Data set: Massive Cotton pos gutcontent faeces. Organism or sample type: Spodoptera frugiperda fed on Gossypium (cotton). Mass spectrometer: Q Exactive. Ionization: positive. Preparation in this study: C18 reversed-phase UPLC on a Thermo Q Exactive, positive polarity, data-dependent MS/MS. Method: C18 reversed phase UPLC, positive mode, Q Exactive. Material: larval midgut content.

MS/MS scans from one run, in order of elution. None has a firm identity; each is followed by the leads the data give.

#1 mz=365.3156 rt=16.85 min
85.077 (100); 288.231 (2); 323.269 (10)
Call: Tentative composition C22H41N2O2+.
Peaks: 323.269: C19H35N2O2+ (C3H6 lost); 85.077: C4H9N2+
Candidates for C22H40N2O2 [M+H]+, with the chance of each: CCCCCCC(O)CC=CCCCCCCCC(=O)N1CCN=C1C (in silico) (0.08); CCCCCCC(O)CC=CCCCCCCCC(=O)NC(=N)C1CC1 (in silico) (0.06); other (0.86)

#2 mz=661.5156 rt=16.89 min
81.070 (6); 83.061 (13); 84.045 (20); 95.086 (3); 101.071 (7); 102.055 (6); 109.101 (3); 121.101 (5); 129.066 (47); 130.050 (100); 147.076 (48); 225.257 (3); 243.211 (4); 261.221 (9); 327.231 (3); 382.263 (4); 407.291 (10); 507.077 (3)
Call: Ion C39H69N2O6+, likely [M+H]+ of C39H68N2O6; structure open.
Peaks: 407.291: C23H39N2O4+; 261.221: C18H29O+; 147.076: C5H11N2O3+; 130.050: C5H8NO3+; 129.066: C5H9N2O2+; 121.101: C9H13+; 102.055: C4H8NO2+; 101.071: C4H9N2O+; 84.045: C4H6NO+; 83.061: C4H7N2+; 81.070: C6H9+
Candidates for C39H68N2O6 [M+H]+, with the chance of each: CCCCCC=CCC=CCCCCCCCC(=O)OC(C=CCCCCCC)CCCCCCC(=O)NC(CCC(N)=O)C(=O)O (in silico) (0.09); CCCCCC=CCC=CC(CCCCCCC(=O)NC(CCC(N)=O)C(=O)O)OC(=O)CCCCCCCC=CCCCCCC (in silico) (0.06); other (0.85)

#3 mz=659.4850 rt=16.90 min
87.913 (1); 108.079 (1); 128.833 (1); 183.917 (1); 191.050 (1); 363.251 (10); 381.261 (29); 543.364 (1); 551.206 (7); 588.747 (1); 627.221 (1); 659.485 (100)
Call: Tentative formulas, best first: C38H68NaO7+, score 0.12. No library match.

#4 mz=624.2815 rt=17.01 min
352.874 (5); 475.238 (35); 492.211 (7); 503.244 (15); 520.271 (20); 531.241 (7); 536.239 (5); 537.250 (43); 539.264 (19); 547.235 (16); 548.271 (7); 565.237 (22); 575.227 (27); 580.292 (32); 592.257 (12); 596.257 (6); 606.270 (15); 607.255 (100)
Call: Tentative composition C35H38N5O6+.
Peaks: 607.255: C35H35N4O6+ (NH3 lost); 592.257: C34H34N5O5+ (CH4O lost); 580.292: C34H38N5O4+ (CO2 lost); 565.237: C34H33N2O6+ (CH5N3 lost); 547.235: C33H31N4O4+ (C2H7NO2 lost); 537.250: C32H33N4O4+ (C3H5NO2 lost); 531.241: C33H31N4O3+ (C2H7NO3 lost)

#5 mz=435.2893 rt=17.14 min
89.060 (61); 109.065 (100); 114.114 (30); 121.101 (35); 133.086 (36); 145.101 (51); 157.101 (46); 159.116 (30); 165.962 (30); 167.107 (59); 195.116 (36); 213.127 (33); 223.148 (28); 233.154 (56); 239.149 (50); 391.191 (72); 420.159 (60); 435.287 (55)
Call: Tentative composition C29H39O3+.
Peaks: 435.287: precursor; 233.154: C15H21O2+; 223.148: C17H19+; 213.127: C15H17O+; 167.107: C10H15O2+; 159.116: C12H15+; 157.101: C12H13+; 145.101: C11H13+; 121.101: C9H13+; 109.065: C7H9O+

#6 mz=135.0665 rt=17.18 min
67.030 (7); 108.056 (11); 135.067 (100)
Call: Ion C6H7N4+, likely [M+H]+ of C6H6N4; structure open. This scan alone may not settle the call.
Peaks: 135.067: precursor; 108.056: C5H6N3+ (HCN lost); 67.030: C3H3N2+ (C3H4N2 lost)

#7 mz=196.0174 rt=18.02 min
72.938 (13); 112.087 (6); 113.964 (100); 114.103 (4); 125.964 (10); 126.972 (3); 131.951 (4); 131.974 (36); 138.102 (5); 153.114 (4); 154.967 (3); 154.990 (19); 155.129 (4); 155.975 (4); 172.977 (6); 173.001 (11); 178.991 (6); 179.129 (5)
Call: Reads as inorganic or metal-containing ion.

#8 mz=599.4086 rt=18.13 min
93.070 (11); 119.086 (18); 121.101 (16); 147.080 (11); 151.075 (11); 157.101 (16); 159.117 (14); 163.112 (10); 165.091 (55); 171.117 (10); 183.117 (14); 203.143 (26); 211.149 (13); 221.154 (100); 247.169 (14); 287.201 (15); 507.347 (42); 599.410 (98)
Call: Tentative composition C40H55O4+.
Peaks: 599.410: precursor; 507.347: C33H47O4+ (C7H8 lost); 287.201: C19H27O2+; 247.169: C16H23O2+; 221.154: C14H21O2+; 211.149: C16H19+; 203.143: C14H19O+; 183.117: C14H15+; 171.117: C13H15+; 165.091: C10H13O2+; 163.112: C11H15O+; 159.117: C12H15+; 157.101: C12H13+; 151.075: C9H11O2+; 147.080: C10H11O+; 121.101: C9H13+; 119.086: C9H11+; 93.070: C7H9+

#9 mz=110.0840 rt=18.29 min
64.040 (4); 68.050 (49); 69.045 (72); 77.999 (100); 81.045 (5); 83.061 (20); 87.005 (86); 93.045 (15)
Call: Fragments with one fitting formula: 83.061 C4H7N2+, 69.045 C3H5N2+, 68.050 C4H6N+. No confident formula. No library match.

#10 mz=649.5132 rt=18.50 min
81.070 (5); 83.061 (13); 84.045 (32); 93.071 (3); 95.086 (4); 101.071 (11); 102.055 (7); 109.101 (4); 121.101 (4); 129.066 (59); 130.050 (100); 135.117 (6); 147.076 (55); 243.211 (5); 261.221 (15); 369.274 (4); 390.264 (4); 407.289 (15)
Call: Fragments with one fitting formula: 147.076 C5H11N2O3+, 135.117 C10H15+, 130.050 C5H8NO3+, 129.066 C5H9N2O2+, 102.055 C4H8NO2+, 101.071 C4H9N2O+, 84.045 C4H6NO+, 83.061 C4H7N2+, 81.070 C6H9+. No confident formula. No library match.

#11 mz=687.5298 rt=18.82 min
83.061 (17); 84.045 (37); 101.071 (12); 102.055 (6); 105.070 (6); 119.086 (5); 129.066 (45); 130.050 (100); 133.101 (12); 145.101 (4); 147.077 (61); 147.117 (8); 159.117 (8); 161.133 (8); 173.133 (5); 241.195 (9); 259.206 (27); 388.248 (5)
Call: Tentative composition C41H71N2O6+.
Peaks: 388.248: C23H34NO4+; 259.206: C18H27O+; 241.195: C18H25+; 173.133: C13H17+; 161.133: C12H17+; 159.117: C12H15+; 147.117: C11H15+; 147.077: C5H11N2O3+; 145.101: C11H13+; 133.101: C10H13+; 130.050: C5H8NO3+; 129.066: C5H9N2O2+; 119.086: C9H11+; 105.070: C8H9+; 102.055: C4H8NO2+; 101.071: C4H9N2O+; 84.045: C4H6NO+; 83.061: C4H7N2+
Candidates for C41H70N2O6 [M+H]+, with the chance of each: CCCCCC=CCC=CCCCCCCCC(=O)OC(C)CCCC=CCC=CCCCCCCCC(=O)NC(CCC(N)=O)C(=O)O (0.21); CCCCCCCCCCCC(=O)OC1CCC2(C)C(CCC3C2CCC2(C)C(C(C)CCC(=O)NC(CCC(N)=O)C(=O)O)CCC32)C1 (in silico) (0.03); other (0.76)

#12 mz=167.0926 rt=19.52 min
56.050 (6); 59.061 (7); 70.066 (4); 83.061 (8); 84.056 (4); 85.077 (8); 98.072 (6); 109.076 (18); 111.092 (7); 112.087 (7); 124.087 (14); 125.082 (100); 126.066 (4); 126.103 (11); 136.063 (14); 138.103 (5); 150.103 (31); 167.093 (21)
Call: Ion C7H11N4O+, likely [M+H]+ of C7H10N4O; structure open.
Peaks: 167.093: precursor; 126.066: C5H8N3O+ (C2H3N lost); 125.082: C5H9N4+ (C2H2O lost); 124.087: C6H10N3+ (HNCO lost); 112.087: C5H10N3+ (C2HNO lost); 111.092: C6H11N2+ (CN2O lost); 109.076: C6H9N2+ (CH2N2O lost); 98.072: C4H8N3+ (C3H3NO lost); 85.077: C4H9N2+ (C3H2N2O lost); 83.061: C4H7N2+ (C3H4N2O lost); 70.066: C4H8N+ (C3H3N3O lost); 59.061: C2H7N2+ (C5H4N2O lost); 56.050: C3H6N+ (C4H5N3O lost)
Candidates for C7H10N4O [M+H]+, with the chance of each: CC(=O)Nc1nc(C)nc(C)n1 (in silico) (0.09); CC(=O)Nc1nnc(C)c(C)n1 (in silico) (0.05); N-(4-amino-2-methylpyrimidin-5-yl)acetamide, CC(=O)Nc1cnc(C)nc1N (0.04); other (0.82)

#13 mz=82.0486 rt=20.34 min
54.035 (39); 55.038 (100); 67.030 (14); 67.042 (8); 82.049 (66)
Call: Mass differences fit HCN to 55.038. No confident formula. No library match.

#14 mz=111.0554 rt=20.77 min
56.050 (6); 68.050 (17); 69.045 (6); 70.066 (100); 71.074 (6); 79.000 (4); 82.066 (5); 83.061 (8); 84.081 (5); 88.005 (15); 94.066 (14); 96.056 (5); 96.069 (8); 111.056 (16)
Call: Tentative composition C5H7N2O+. This ion alone may not settle the call.

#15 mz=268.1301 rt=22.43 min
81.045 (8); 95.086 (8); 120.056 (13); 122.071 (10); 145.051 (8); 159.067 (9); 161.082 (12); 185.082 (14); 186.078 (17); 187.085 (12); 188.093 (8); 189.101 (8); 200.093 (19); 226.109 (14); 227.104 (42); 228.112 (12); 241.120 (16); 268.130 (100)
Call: Tentative composition C13H14N7+.
Peaks: 268.130: precursor; 241.120: C12H13N6+ (HCN lost); 228.112: C11H12N6+•; 227.104: C11H11N6+ (C2H3N lost); 226.109: C12H12N5+ (CH2N2 lost); 200.093: C10H10N5+ (C3H4N2 lost); 189.101: C9H11N5+•; 188.093: C9H10N5+ (C4H4N2 lost); 187.085: C9H9N5+•; 186.078: C9H8N5+ (C4H6N2 lost); 185.082: C10H9N4+ (C3H5N3 lost); 161.082: C8H9N4+ (C5H5N3 lost); 159.067: C8H7N4+ (C5H7N3 lost); 145.051: C7H5N4+ (C6H9N3 lost); 122.071: C6H8N3+ (C7H6N4 lost); 120.056: C6H6N3+ (C7H8N4 lost); 95.086: C7H11+ (C6H3N7 lost); 81.045: C4H5N2+ (C9H9N5 lost)

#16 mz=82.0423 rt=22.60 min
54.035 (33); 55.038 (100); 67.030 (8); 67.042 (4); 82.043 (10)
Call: Fragments with one fitting formula: 67.030 C3H3N2+, 54.035 C3H4N+. No confident formula. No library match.

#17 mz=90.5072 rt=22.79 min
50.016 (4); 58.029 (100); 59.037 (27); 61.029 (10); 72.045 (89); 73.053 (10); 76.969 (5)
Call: No confident formula. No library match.

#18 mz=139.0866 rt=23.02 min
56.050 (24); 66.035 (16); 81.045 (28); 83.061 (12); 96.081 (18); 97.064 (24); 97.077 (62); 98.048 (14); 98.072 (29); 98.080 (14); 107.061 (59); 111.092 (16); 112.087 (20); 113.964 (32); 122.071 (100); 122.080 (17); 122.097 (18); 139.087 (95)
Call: Ion C7H11N2O+, likely [M+H]+ of C7H10N2O; structure open.
Peaks: 139.087: precursor; 111.092: C6H11N2+ (CO lost); 107.061: C6H7N2+ (CH4O lost); 97.077: C5H9N2+ (C2H2O lost); 97.064: C6H9O+ (CH2N2 lost); 96.081: C6H10N+ (HNCO lost); 83.061: C4H7N2+ (C3H4O lost); 81.045: C4H5N2+ (C3H6O lost); 66.035: C4H4N+ (C3H7NO lost); 56.050: C3H6N+ (C4H5NO lost)

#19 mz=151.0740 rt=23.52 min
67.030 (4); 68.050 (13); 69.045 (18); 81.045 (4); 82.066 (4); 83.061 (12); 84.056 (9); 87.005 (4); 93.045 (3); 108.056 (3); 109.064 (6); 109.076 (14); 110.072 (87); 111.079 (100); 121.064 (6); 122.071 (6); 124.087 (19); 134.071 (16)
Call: Fragments with one fitting formula: 134.071 C7H8N3+, 122.071 C6H8N3+, 110.072 C5H8N3+, 109.076 C6H9N2+, 83.061 C4H7N2+. No confident formula. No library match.

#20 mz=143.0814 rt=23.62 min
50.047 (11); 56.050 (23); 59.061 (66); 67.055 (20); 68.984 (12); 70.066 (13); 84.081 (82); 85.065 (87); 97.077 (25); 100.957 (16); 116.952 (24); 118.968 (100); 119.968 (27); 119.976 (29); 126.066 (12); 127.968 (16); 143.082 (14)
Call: Ion C6H11N2O2+, likely [M+H]+ of C6H10N2O2; structure open.
Peaks: 143.082: precursor; 97.077: C5H9N2+ (CH2O2 lost); 85.065: C5H9O+ (CH2N2O lost); 84.081: C5H10N+ (CHNO2 lost); 70.066: C4H8N+ (C2H3NO2 lost); 67.055: C5H7+ (CH4N2O2 lost); 59.061: C2H7N2+ (C4H4O2 lost); 56.050: C3H6N+ (C3H5NO2 lost)

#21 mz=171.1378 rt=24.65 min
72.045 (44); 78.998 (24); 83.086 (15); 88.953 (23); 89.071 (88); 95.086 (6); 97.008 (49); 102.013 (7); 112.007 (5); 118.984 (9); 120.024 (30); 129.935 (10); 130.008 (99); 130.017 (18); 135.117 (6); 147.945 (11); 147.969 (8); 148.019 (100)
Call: Ion C10H19O2+, likely [M+H]+ of C10H18O2; structure open. Some main peaks are unassigned, so the spectrum may be mixed.
